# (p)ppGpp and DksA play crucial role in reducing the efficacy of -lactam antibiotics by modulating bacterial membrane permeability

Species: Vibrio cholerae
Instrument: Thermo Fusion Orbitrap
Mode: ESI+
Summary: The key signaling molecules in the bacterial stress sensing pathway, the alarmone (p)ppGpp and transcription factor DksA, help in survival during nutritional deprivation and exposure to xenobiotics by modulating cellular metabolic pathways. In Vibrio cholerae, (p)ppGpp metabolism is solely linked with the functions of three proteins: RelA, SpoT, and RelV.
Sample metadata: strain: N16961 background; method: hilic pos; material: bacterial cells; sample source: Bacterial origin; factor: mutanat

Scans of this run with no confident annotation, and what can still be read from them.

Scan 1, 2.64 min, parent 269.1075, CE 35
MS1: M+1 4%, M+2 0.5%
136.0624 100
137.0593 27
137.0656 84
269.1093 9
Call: [M+H]+ of C10H13N5O4, probably Adenosine, Nc1ncnc2c1ncn2C1OC(CO)C(O)C1O. The selected precursor is its M+1 isotope peak.

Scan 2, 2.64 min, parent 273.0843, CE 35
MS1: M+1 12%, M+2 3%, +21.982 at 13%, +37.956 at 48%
137.0464 100 C5H5N4O+
Call: Ion formula probably C10H9N8O2+.

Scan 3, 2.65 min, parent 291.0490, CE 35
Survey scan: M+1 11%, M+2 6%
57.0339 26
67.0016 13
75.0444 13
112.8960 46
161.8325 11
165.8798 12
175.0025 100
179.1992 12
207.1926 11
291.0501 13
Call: Formula: undetermined. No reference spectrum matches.

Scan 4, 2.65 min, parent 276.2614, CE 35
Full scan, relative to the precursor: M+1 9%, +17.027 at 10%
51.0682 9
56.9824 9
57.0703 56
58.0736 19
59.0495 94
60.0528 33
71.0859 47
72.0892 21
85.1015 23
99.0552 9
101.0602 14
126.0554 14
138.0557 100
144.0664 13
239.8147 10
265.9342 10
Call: Ion C16H35O3+, likely [M+H]+ of C16H34O3; structure open. The selected precursor is its M+1 isotope peak.

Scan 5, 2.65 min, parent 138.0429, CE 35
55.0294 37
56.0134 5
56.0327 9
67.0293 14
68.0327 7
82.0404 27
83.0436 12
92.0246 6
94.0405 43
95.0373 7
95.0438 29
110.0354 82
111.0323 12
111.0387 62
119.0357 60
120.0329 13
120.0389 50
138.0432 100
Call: Formula: undetermined. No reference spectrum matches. The spectrum may be mixed.

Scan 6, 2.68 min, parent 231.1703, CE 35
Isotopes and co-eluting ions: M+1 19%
54.0524 15
55.0544 22 C4H7+
65.9095 18
72.0812 100 C4H10N+
79.0236 17
86.0968 31 C5H12N+
129.0875 16
152.0377 16
187.9310 19
196.9014 16
212.9636 17
Call: Ion C11H23N2O3+, likely [M+H]+ of C11H22N2O3; structure open. Class: Carboxylic acids and derivatives.
Ranked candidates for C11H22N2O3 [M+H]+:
- 0.20 Valylleucine, CC(C)CC(NC(=O)C(N)C(C)C)C(=O)O
- 0.06 ValylIsoleucine, CCC(C)C(NC(=O)C(N)C(C)C)C(=O)O
- 0.74 other

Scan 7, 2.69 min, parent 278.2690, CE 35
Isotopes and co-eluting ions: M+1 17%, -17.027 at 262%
57.0703 37 C4H9+
59.0495 100 C3H7O+
71.0860 34 C5H11+
85.1017 18 C6H13+
89.1169 3
103.0759 67 C5H11O2+
121.0863 14 C5H13O3+
126.8303 4
141.8537 4
149.0237 5
182.0826 3
191.0436 4
219.0575 6
245.8982 4
Call: Tentatively 1-[2-(2-methoxyethoxy)ethoxy]decane, CCCCCCCCCCOCCOCCOC or a related isomer (C15H32O3, [M+NH4]+). Class: Organooxygen compounds.
Ranked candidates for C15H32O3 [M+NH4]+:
- 0.52 1-[2-(2-methoxyethoxy)ethoxy]decane, CCCCCCCCCCOCCOCCOC
- 0.04 2-(1-decoxypropan-2-yloxy)ethanol, CCCCCCCCCCOCC(C)OCCO
- 0.44 other

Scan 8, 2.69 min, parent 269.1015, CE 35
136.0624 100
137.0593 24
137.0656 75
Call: Formula: undetermined. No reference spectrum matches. The spectrum may be mixed.

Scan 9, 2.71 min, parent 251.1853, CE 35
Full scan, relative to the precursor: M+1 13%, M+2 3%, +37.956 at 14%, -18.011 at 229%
57.0337 20 C3H5O+
59.0495 100 C3H7O+
117.0913 10 C6H13O2+
170.7914 6
Call: Tentatively Tetrapropylene glycol, CC(O)COC(C)COC(C)COC(C)CO or a related isomer (C12H26O5, [M+H]+). Class: Organooxygen compounds.
Ranked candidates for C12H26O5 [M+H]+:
- 0.38 Tetrapropylene glycol, CC(O)COC(C)COC(C)COC(C)CO
- 0.07 CC(O)COCC(C)OC(C)COCC(C)O
- 0.06 1-[2-[2-(2-hydroxypropoxy)propoxy]propoxy]propan-2-ol, CC(O)COCC(C)OCC(C)OCC(C)O
- 0.04 3-[3-[3-(3-hydroxypropoxy)propoxy]propoxy]propan-1-ol, OCCCOCCCOCCCOCCCO
- 0.45 other

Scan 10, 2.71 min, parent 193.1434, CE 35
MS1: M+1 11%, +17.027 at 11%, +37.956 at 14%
57.0338 6 C3H5O+
59.0495 100 C3H7O+
82.9881 5
91.9875 5
127.8901 5
Call: Ion C9H21O4+, likely [M+H]+ of C9H20O4; structure open.
Ranked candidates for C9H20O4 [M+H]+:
- 0.30 2-[2-(2-hydroxypropoxy)propoxy]propan-1-ol, CC(O)COC(C)COC(C)CO
- 0.03 CC(CO)OCCCOCCCO (in silico)
- 0.67 other

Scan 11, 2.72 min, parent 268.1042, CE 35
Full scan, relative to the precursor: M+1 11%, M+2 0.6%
136.0624 100 C5H6N5+ protonated adenine
268.1051 6 C10H14N5O4+ precursor
Call: [M+H]+ of C10H13N5O4, probably Adenosine, Nc1ncnc2c1ncn2C1OC(CO)C(O)C1O. This scan alone may not settle the call.
Ranked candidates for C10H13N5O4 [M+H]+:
- 0.73 Adenosine, Nc1ncnc2c1ncn2C1OC(CO)C(O)C1O
- 0.27 other

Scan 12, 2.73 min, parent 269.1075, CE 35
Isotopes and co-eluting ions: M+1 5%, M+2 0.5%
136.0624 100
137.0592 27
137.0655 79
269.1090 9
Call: [M+H]+ of C10H13N5O4, probably Adenosine, Nc1ncnc2c1ncn2C1OC(CO)C(O)C1O. The selected precursor is its M+1 isotope peak.

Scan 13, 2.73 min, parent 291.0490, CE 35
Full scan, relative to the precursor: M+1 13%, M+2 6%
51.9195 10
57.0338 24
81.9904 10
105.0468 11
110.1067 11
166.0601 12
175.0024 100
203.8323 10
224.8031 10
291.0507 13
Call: Tentative formulas, best first: C8H12N4O6P+ (57% of fragment height). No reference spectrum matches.

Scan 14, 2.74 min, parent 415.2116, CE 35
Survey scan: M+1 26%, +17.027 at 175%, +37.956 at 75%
60.9741 4
82.0119 5
112.8963 37
114.8929 5
119.0861 100 C9H11+
121.0900 4
132.9030 4
162.8418 5
170.8549 6
241.7533 4
277.7716 4
Call: Ion formula probably C24H31O6+. This scan alone may not settle the call.
Ranked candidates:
- 0.17 CCc1ccc(C2OC3COC(c4ccc(CC)cc4)OC3C(C(O)CO)O2)cc1 as [M+H]+
- 0.15 Schizandrin, COc1cc2c(c(OC)c1OC)-c1c(cc(OC)c(OC)c1OC)CC(C)(O)C(C)C2 as [M+H-H2O]+
- 0.11 Dimethyldibenzylidene sorbitol, Cc1ccc(C2OC3COC(c4ccc(C)c(C)c4)OC3C(C(O)CO)O2)cc1C as [M+H]+
- 0.57 other

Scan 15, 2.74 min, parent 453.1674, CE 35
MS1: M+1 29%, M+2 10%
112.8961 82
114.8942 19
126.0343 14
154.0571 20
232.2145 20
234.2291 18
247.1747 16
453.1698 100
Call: Ion formula probably C24H30KO6+. This ion alone may not settle the call. Some main peaks are unassigned, so the spectrum may be mixed.
